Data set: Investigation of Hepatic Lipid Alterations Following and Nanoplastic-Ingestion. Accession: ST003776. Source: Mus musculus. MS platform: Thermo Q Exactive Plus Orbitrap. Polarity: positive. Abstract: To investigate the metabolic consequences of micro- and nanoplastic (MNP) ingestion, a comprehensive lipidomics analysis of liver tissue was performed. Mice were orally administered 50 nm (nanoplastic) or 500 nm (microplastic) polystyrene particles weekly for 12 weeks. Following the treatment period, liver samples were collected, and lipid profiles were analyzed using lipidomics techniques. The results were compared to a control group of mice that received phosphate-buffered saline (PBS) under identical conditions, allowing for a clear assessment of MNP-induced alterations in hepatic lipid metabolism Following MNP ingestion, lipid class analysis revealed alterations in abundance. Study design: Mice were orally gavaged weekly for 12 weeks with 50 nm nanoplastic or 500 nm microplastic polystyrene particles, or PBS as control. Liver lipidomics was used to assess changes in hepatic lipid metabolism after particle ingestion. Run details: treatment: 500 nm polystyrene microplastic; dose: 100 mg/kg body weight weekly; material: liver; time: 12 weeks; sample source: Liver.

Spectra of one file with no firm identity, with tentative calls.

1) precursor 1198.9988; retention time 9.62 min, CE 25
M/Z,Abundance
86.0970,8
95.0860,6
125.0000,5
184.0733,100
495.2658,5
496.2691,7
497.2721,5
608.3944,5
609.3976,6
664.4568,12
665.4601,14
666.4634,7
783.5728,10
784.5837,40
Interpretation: Small ions: 95.0860 C7H11+, 86.0970 C5H12N+. No confident formula. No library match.

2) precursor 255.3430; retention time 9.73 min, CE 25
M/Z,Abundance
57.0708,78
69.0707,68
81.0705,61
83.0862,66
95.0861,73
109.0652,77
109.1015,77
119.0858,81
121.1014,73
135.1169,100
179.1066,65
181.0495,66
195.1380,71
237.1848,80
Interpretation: No confident formula. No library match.

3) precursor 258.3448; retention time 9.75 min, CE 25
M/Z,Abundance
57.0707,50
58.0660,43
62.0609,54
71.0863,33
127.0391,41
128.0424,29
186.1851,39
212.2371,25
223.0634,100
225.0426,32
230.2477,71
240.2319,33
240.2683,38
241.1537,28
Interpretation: Small ions: 58.0660 C3H8N+, 57.0707 C4H9+. No confident formula. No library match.

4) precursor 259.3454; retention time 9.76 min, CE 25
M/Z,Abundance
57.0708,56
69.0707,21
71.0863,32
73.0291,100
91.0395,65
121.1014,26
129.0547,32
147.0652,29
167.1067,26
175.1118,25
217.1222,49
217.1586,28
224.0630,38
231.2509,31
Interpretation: No confident formula. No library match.

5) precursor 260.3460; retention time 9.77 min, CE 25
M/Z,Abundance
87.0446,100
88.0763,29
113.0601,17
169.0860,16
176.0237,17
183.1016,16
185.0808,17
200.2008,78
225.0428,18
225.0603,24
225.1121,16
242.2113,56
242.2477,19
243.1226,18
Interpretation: No confident formula. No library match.

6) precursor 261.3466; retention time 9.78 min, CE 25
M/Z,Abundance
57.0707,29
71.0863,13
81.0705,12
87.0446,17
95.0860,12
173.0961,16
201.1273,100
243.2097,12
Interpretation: Small ions: 57.0707 C4H9+. No confident formula. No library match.

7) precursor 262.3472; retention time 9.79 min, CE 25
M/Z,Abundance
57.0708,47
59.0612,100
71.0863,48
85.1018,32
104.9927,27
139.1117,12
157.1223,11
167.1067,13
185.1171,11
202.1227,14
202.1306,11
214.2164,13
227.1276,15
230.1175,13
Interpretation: Small ions: 59.0612 C2H7N2+. No confident formula. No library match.

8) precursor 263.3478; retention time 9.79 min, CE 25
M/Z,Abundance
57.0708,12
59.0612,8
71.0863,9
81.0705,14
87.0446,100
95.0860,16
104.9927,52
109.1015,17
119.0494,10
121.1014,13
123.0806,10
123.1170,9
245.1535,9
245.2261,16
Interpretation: Small ions: 59.0612 C2H7N2+. No confident formula. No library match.
